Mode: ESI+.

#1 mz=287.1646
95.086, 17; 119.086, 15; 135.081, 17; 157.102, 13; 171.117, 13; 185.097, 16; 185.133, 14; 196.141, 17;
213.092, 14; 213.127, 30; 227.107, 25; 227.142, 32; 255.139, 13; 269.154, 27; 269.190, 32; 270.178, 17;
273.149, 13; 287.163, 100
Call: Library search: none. No confident formula. Losses from the precursor: H2O to 269.154, CH4O to 255.139. Low-mass fragments fit 171.117 C13H15+, 157.102 C12H13+, 119.086 C9H11+, 95.086 C7H11+. tR 332 s.

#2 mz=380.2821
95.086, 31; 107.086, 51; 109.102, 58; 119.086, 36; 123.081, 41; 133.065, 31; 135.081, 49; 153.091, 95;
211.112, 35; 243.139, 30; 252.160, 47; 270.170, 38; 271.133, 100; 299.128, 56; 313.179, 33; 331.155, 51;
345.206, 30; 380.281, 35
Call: Ion C22H38NO4+, likely [M+H]+ of C22H37NO4; structure open. tR 334 s.
Assigned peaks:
380.281 = C22H38NO4+ precursor
270.170 = C14H24NO4+
252.160 = C14H22NO3+
153.091 = C9H13O2+
135.081 = C9H11O+
133.065 = C9H9O+
123.081 = C8H11O+
119.086 = C9H11+
109.102 = C8H13+
107.086 = C8H11+
95.086 = C7H11+

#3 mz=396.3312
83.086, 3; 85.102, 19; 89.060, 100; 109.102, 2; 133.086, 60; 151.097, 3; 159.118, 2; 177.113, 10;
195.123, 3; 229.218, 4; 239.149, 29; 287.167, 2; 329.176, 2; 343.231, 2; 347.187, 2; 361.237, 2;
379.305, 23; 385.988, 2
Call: Tentatively 2-[2-[2-[2-(2-decoxyethoxy)ethoxy]ethoxy]ethoxy]ethanol, CCCCCCCCCCOCCOCCOCCOCCOCCO or a related isomer (C20H42O6, [M+NH4]+). Class: Organooxygen compounds. tR 366 s.
Assigned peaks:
379.305 = C20H43O6+ loss of NH3
239.149 = C10H23O6+
177.113 = C8H17O4+
133.086 = C6H13O3+
89.060 = C4H9O2+
85.102 = C6H13+
Structure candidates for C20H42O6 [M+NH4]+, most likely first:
0.56 2-[2-[2-[2-(2-decoxyethoxy)ethoxy]ethoxy]ethoxy]ethanol, CCCCCCCCCCOCCOCCOCCOCCOCCO
0.06 CCCCC(C)CCCCOCCOCCOCCOCCOCCO
0.04 CCCCCC(CCC)COCCOCCOCCOCCOCCO
0.34 other

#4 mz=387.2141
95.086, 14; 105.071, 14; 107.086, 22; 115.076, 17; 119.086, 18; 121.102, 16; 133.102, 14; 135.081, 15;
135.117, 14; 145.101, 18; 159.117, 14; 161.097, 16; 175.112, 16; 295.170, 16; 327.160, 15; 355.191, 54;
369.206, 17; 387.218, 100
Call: Tentative composition C21H32NaO5+. tR 337 s.
Assigned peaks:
387.218 = C21H32NaO5+ precursor
369.206 = C21H30NaO4+ loss of H2O
355.191 = C20H28NaO4+ loss of CH4O
327.160 = C18H24NaO4+ loss of C3H8O
295.170 = C20H23O2+ loss of CH9NaO3
175.112 = C12H15O+
161.097 = C11H13O+
159.117 = C12H15+
145.101 = C11H13+
135.117 = C10H15+
135.081 = C9H11O+
133.102 = C10H13+
121.102 = C9H13+
119.086 = C9H11+
115.076 = C6H11O2+
107.086 = C8H11+
105.071 = C8H9+
95.086 = C7H11+

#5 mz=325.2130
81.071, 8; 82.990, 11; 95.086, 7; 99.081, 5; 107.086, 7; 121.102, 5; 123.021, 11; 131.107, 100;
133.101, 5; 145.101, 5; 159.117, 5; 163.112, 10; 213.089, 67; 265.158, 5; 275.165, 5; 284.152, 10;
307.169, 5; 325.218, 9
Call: Tentative composition C15H34O5P+. tR 345 s.
Assigned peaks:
325.218 = C15H34O5P+ precursor
265.158 = C12H26O4P+ loss of C3H8O
213.089 = C7H18O5P+
163.112 = C11H15O+
159.117 = C12H15+
145.101 = C11H13+
133.101 = C10H13+
131.107 = C7H15O2+
123.021 = C3H8O3P+
121.102 = C9H13+
107.086 = C8H11+
99.081 = C6H11O+
95.086 = C7H11+
82.990 = H4O3P+
81.071 = C6H9+

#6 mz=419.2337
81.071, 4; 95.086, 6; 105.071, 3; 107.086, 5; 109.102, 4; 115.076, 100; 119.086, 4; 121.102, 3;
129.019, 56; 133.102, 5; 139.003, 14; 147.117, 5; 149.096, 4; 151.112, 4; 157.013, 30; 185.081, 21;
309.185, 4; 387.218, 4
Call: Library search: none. No confident formula. Low-mass fragments fit 133.102 C10H13+, 107.086 C8H11+, 95.086 C7H11+. tR 337 s.

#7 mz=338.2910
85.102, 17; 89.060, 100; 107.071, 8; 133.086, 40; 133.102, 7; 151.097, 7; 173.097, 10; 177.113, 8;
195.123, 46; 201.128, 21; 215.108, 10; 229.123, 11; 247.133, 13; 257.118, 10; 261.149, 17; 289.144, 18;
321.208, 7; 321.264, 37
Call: Tentatively 2-[2-[2-(2-nonoxyethoxy)ethoxy]ethoxy]ethanol, CCCCCCCCCOCCOCCOCCOCCO or a related isomer (C17H36O5, [M+NH4]+). Class: Organooxygen compounds. tR 340 s.
Assigned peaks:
321.264 = C17H37O5+ loss of NH3
195.123 = C8H19O5+
151.097 = C6H15O4+
133.102 = C10H13+
107.071 = C4H11O3+
85.102 = C6H13+
Structure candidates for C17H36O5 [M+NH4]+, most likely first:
0.34 2-[2-[2-(2-nonoxyethoxy)ethoxy]ethoxy]ethanol, CCCCCCCCCOCCOCCOCCOCCO
0.66 other

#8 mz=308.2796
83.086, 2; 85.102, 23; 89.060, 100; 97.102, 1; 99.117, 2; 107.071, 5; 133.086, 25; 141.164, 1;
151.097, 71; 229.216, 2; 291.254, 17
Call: Tentatively 2-[2-(2-decoxyethoxy)ethoxy]ethanol, CCCCCCCCCCOCCOCCOCCO or a related isomer (C16H34O4, [M+NH4]+). Class: Organooxygen compounds. tR 368 s.
Assigned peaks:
291.254 = C16H35O4+ loss of NH3
151.097 = C6H15O4+
107.071 = C4H11O3+
85.102 = C6H13+
Structure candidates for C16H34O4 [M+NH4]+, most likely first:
0.56 2-[2-(2-decoxyethoxy)ethoxy]ethanol, CCCCCCCCCCOCCOCCOCCO
0.11 2-[2-[2-(8-methylnonoxy)ethoxy]ethoxy]ethanol, CC(C)CCCCCCCOCCOCCOCCO
0.33 other

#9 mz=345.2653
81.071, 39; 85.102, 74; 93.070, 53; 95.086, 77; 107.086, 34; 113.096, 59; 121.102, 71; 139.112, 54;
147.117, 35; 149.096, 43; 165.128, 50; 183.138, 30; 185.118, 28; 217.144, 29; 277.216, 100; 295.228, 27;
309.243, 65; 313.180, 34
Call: A weak lead: FA 18:1;O3 methyl ester, C19H36O5, [M+H]+. tR 349 s.
Assigned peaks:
309.243 = C19H33O3+ loss of 2 H2O
295.228 = C18H31O3+ loss of CH6O2
277.216 = C18H29O2+ loss of CH8O3
217.144 = C11H21O4+
185.118 = C10H17O3+
183.138 = C11H19O2+
165.128 = C11H17O+
149.096 = C10H13O+
147.117 = C11H15+
139.112 = C9H15O+
121.102 = C9H13+
113.096 = C7H13O+
107.086 = C8H11+
95.086 = C7H11+
93.070 = C7H9+
85.102 = C6H13+
81.071 = C6H9+

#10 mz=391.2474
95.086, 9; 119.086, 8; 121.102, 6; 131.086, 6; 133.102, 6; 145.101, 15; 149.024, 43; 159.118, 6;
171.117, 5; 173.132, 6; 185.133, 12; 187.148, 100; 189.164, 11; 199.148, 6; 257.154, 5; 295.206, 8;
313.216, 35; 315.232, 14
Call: Tentative composition C23H35O5+. This scan alone may not settle the call. tR 341 s.
Assigned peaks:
315.232 = C21H31O2+ loss of C2H4O3
313.216 = C21H29O2+ loss of C2H6O3
295.206 = C21H27O+ loss of C2H8O4
257.154 = C17H21O2+
199.148 = C15H19+
189.164 = C14H21+
187.148 = C14H19+
185.133 = C14H17+
173.132 = C13H17+
171.117 = C13H15+
159.118 = C12H15+
149.024 = C8H5O3+
145.101 = C11H13+
133.102 = C10H13+
131.086 = C10H11+
121.102 = C9H13+
119.086 = C9H11+
95.086 = C7H11+

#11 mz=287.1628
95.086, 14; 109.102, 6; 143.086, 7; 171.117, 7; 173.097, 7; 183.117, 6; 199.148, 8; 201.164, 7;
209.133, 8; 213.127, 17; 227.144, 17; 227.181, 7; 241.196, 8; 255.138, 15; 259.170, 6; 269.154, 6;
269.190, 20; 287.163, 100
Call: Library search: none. No confident formula. Losses from the precursor: CH4O to 255.138, C3H2O3 to 201.164. Low-mass fragments fit 171.117 C13H15+, 143.086 C11H11+, 109.102 C8H13+, 95.086 C7H11+. tR 358 s.

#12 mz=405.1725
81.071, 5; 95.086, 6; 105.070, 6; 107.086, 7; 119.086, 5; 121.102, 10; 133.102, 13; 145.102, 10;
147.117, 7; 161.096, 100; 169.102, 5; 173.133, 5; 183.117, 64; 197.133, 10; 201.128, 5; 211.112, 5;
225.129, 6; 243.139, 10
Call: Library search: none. Tentative formulas, best first: C22H29O5S+ (100% of fragment height); C25H26ClN2O+ (100% of fragment height). Low-mass fragments fit 173.133 C13H17+, 169.102 C13H13+, 147.117 C11H15+, 145.102 C11H13+, 133.102 C10H13+, 121.102 C9H13+, 107.086 C8H11+, 105.070 C8H9+, 95.086 C7H11+, 81.071 C6H9+. tR 361 s.

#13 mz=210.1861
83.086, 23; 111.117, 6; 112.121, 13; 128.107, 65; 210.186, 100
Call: Ion C13H24NO+, likely [M+H]+ of C13H23NO; structure open. tR 332 s.
Assigned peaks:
210.186 = C13H24NO+ precursor
128.107 = C7H14NO+ loss of C6H10
111.117 = C8H15+ loss of C5H9NO
83.086 = C6H11+
Structure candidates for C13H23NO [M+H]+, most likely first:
0.05 N,N-dicyclohexylformamide, O=CN(C1CCCCC1)C1CCCCC1
0.05 N-cyclohexylcyclohexanecarboxamide, O=C(NC1CCCCC1)C1CCCCC1
0.90 other

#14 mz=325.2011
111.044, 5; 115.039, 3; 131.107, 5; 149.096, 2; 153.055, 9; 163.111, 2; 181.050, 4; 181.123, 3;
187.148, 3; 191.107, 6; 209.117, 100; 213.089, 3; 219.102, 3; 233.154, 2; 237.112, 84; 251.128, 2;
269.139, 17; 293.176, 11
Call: Ion C18H29O5+, likely [M+H]+ of C18H28O5; structure open. tR 352 s.
Assigned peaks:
293.176 = C17H25O4+ loss of CH4O
269.139 = C14H21O5+ loss of C4H8
237.112 = C13H17O4+ loss of C5H12O
209.117 = C12H17O3+
191.107 = C12H15O2+
181.050 = C9H9O4+
153.055 = C8H9O3+
131.107 = C7H15O2+
111.044 = C6H7O2+

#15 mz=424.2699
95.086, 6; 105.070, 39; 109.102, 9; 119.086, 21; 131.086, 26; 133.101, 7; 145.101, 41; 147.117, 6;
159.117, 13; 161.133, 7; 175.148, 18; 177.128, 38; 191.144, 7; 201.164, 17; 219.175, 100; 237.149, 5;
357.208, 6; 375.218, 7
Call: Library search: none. Tentative formulas, best first: C23H38NO6+ (100% of fragment height). If C23H38NO6+: main product ions: 375.218 C22H31O5+, 357.208 C22H29O4+, 237.149 C14H21O3+, 219.175 C15H23O+, 201.164 C15H21+, 191.144 C13H19O+, 177.128 C12H17O+, 175.148 C13H19+, 161.133 C12H17+, 159.117 C12H15+, 147.117 C11H15+, 145.101 C11H13+, 133.101 C10H13+, 131.086 C10H11+, 119.086 C9H11+, 109.102 C8H13+, 105.070 C8H9+, 95.086 C7H11+. tR 355 s.

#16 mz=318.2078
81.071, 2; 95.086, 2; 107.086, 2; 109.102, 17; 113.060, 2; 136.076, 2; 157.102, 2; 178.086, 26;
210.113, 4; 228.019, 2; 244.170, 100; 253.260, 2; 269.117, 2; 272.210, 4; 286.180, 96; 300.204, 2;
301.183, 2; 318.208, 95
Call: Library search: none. Tentative formulas, best first: C19H28NO3+ (80% of fragment height). The first would be C19H27NO3 as [M+H]+. If C19H28NO3+: peaks explained: 286.180 C18H24NO2+, 244.170 C16H22NO+, 178.086 C10H12NO2+, 109.102 C8H13+. tR 358 s.

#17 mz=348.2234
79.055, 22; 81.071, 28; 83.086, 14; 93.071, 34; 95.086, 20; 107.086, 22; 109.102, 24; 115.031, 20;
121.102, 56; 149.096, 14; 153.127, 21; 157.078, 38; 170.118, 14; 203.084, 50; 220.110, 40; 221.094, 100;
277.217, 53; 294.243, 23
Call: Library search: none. No confident formula. Low-mass fragments fit 121.102 C9H13+, 109.102 C8H13+, 107.086 C8H11+, 95.086 C7H11+, 93.071 C7H9+, 83.086 C6H11+, 81.071 C6H9+, 79.055 C6H7+. tR 342 s.

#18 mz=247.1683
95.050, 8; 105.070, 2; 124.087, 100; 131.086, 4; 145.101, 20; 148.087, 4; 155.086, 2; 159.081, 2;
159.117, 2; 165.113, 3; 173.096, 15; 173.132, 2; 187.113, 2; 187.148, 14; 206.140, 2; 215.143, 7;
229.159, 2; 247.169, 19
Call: Ion formula C16H23O2+; adduct and structure open. tR 353 s.

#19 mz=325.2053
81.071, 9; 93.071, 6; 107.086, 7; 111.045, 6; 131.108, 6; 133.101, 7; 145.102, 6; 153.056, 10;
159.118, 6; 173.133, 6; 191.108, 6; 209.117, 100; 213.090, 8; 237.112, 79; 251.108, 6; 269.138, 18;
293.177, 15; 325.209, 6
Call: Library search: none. No confident formula. Low-mass fragments fit 173.133 C13H17+, 159.118 C12H15+, 145.102 C11H13+, 133.101 C10H13+, 131.108 C7H15O2+, 111.045 C6H7O2+, 107.086 C8H11+, 93.071 C7H9+, 81.071 C6H9+. tR 354 s.

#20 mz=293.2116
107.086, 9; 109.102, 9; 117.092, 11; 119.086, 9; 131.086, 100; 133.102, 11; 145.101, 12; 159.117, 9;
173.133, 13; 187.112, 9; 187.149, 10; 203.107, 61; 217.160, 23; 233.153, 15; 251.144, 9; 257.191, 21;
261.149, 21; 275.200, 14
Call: Ion C18H29O3+, likely [M+H]+ of C18H28O3; structure open. tR 334 s.
Assigned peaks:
275.200 = C18H27O2+ loss of H2O
257.191 = C18H25O+ loss of 2 H2O
217.160 = C15H21O+ loss of C3H8O2
187.149 = C14H19+
173.133 = C13H17+
159.117 = C12H15+
145.101 = C11H13+
133.102 = C10H13+
131.086 = C10H11+
119.086 = C9H11+
117.092 = C6H13O2+
109.102 = C8H13+
107.086 = C8H11+

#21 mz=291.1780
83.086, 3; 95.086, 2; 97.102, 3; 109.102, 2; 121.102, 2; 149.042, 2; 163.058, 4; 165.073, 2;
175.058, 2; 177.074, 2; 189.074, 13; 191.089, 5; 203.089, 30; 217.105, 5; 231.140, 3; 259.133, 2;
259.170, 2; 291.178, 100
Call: Tentative composition C18H27OS+. This scan alone may not settle the call. tR 365 s.
Assigned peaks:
291.178 = C18H27OS+ precursor
217.105 = C14H17S+ loss of C4H10O
203.089 = C13H15S+ loss of C5H12O
191.089 = C12H15S+
189.074 = C12H13S+
177.074 = C11H13S+
175.058 = C11H11S+
165.073 = C10H13S+
163.058 = C10H11S+
149.042 = C9H9S+
121.102 = C9H13+
109.102 = C8H13+
97.102 = C7H13+
95.086 = C7H11+
83.086 = C6H11+

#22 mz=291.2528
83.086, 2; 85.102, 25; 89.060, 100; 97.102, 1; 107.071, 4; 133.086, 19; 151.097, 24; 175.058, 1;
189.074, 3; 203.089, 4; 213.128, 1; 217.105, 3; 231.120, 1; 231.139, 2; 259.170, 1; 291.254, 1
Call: Tentatively 2-[2-(2-decoxyethoxy)ethoxy]ethanol, CCCCCCCCCCOCCOCCOCCO or a related isomer (C16H34O4, [M+H]+). Class: Organooxygen compounds. tR 369 s.
Assigned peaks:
291.254 = C16H35O4+ precursor
151.097 = C6H15O4+
107.071 = C4H11O3+
85.102 = C6H13+
Structure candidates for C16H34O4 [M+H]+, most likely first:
0.54 2-[2-(2-decoxyethoxy)ethoxy]ethanol, CCCCCCCCCCOCCOCCOCCO
0.07 2-[2-[2-(8-methylnonoxy)ethoxy]ethoxy]ethanol, CC(C)CCCCCCCOCCOCCOCCO
0.03 2-[2-[2-(3-methylnonoxy)ethoxy]ethoxy]ethanol, CCCCCCC(C)CCOCCOCCOCCO
0.03 2-[2-[2-(7-methylnonoxy)ethoxy]ethoxy]ethanol, CCC(C)CCCCCCOCCOCCOCCO
0.33 other

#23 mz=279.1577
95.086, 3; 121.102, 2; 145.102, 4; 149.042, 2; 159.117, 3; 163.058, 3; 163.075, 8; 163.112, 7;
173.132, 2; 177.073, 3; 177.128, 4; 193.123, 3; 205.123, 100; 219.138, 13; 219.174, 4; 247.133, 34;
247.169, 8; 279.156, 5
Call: Ion C16H23O4+, likely [M+H]+ of C16H22O4; structure open. tR 361 s.
Assigned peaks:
247.133 = C15H19O3+ loss of CH4O
219.138 = C14H19O2+ loss of C2H4O2
205.123 = C13H17O2+ loss of C3H6O2
163.112 = C11H15O+
163.075 = C10H11O2+
145.102 = C11H13+

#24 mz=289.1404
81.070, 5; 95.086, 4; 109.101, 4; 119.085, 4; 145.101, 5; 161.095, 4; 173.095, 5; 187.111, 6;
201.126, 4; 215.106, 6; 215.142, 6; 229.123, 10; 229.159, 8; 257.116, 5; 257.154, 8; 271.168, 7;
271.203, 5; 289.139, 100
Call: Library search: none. No confident formula. Losses from the precursor: CH4O to 257.116. Low-mass fragments fit 145.101 C11H13+, 119.085 C9H11+, 109.101 C8H13+, 95.086 C7H11+, 81.070 C6H9+. tR 344 s.

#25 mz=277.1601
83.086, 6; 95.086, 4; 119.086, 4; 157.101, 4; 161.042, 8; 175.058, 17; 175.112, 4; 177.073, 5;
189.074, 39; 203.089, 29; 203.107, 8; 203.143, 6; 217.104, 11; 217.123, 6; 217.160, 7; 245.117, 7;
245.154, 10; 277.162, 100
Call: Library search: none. No confident formula. Low-mass fragments fit 157.101 C12H13+, 119.086 C9H11+, 95.086 C7H11+, 83.086 C6H11+. tR 347 s.

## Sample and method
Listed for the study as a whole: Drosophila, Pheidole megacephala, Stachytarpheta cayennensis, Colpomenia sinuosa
Instrument: Q Exactive
Preparation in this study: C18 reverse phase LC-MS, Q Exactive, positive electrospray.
Latitude and longitude as deposited: 21.64 N, 158.06 W
Method: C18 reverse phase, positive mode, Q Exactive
Material: seawater dissolved organic matter
Extract: methanol (100%)
Study: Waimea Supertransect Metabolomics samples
